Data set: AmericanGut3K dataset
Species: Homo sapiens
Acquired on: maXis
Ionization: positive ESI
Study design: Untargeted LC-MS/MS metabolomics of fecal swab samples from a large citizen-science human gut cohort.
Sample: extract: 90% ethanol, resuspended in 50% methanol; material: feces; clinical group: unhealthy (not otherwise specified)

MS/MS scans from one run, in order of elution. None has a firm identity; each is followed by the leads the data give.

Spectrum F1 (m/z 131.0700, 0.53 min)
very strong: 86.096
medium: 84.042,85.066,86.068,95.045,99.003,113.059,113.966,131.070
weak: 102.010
Losses from the precursor: H2O to 113.059. No confident formula. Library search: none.

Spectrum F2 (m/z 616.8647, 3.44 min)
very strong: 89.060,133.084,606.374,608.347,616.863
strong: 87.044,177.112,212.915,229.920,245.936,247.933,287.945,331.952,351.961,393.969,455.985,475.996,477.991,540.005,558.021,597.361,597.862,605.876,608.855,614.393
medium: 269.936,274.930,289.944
Fragments with one fitting formula: 89.060 C4H9O2+, 87.044 C4H7O2+. Often a marker: 89.060 (polyethylene glycol unit); isomers are possible. No confident formula. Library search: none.

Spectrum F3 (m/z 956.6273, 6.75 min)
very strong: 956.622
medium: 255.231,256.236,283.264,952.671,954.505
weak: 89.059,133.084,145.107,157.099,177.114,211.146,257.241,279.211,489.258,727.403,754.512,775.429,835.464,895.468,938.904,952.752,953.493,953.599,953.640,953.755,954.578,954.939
Fragments with one fitting formula: 145.107 C5H13N4O+, 89.059 C4H9O2+. No confident formula. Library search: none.

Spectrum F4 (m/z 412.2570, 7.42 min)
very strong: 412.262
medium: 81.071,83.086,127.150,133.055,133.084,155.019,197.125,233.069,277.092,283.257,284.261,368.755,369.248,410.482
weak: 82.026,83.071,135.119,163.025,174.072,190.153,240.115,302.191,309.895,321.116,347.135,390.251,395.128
Fragments with one fitting formula: 83.086 C6H11+. No confident formula. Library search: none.

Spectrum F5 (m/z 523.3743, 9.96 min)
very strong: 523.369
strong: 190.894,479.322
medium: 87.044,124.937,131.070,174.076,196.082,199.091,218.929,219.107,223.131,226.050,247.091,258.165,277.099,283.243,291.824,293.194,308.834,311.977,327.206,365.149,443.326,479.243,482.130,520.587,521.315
Fragments with one fitting formula: 131.070 C6H11O3+, 87.044 C4H7O2+. No confident formula. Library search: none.
